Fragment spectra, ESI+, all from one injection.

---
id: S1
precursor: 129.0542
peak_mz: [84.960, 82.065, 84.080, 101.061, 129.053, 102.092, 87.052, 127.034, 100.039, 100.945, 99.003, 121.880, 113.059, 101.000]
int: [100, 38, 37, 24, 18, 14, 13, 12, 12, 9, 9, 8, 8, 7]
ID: Not annotated. RT = 55 s

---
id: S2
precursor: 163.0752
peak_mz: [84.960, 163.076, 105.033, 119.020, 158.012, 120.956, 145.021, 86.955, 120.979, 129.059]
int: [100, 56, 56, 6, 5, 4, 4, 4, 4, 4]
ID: Ion formula C10H11O2+; adduct and structure open. RT = 42 s

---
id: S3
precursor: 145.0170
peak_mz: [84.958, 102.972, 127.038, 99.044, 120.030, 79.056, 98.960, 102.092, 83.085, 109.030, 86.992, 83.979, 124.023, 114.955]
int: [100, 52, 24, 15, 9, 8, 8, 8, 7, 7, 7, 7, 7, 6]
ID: Reads as inorganic or metal-containing ion. RT = 49 s

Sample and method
Mass spectrometer: maXis
Study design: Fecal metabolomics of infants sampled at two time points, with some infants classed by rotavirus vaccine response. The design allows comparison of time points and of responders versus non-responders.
Run type: blank
Title: CMI - UVA Fecal Metabolomics 10.11.2018
